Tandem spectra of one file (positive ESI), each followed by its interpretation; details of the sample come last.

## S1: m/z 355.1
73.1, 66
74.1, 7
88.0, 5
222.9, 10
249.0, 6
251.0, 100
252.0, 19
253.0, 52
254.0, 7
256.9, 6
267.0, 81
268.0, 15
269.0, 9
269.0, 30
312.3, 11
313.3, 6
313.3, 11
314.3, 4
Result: Likely inorganic or metal-containing ion. This scan alone may not settle the call. (p = 0.73). Retention 13.2 min.

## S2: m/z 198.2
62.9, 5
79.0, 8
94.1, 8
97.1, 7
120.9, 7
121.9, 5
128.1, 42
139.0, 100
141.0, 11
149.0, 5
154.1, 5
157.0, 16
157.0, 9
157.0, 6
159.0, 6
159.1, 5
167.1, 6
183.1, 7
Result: Likely inorganic or metal-containing ion. This scan alone may not settle the call. (p = 0.78). Retention 7.0 min.

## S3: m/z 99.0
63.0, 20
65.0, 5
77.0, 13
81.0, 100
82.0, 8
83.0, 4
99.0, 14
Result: Likely inorganic or metal-containing ion. This scan alone may not settle the call. (p = 0.72). Retention 2.1 min.

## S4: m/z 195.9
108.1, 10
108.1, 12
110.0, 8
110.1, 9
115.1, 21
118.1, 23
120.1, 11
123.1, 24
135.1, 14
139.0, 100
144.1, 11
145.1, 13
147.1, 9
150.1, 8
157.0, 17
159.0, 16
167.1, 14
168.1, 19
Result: Likely inorganic or metal-containing ion. This scan alone may not settle the call. (p = 0.78). Retention 0.6 min.

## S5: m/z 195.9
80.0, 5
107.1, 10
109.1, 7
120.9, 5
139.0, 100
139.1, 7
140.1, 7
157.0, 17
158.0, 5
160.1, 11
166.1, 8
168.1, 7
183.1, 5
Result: Likely inorganic or metal-containing ion. This scan alone may not settle the call. (p = 0.74). Retention 6.1 min.

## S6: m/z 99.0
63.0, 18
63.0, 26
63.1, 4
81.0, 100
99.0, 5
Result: Likely inorganic or metal-containing ion. This scan alone may not settle the call. (p = 0.76). Retention 2.4 min.

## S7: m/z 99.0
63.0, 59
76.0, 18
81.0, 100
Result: Likely inorganic or metal-containing ion. (p = 0.80). Retention 1.9 min.

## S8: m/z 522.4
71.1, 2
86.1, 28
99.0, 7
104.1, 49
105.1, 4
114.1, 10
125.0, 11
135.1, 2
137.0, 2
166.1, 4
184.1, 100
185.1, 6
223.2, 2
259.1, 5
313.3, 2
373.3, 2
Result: Best ion formula, uncertain: C26H53NO7P+. This scan alone may not settle the call. Retention 5.1 min.

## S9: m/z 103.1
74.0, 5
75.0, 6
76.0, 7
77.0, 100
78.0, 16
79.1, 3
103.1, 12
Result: Best ion formula, uncertain: C5H11S+. This scan alone may not settle the call. (p = 0.66). Retention 1.0 min.
Candidates for C5H10S [M+H]+, with the chance of each: pent-4-ene-1-thiol, C=CCCCS: 0.14; 2,3-dimethylthietane, CC1CSC1C: 0.06; Cyclopentanethiol, SC1CCCC1: 0.05; not listed: 0.75
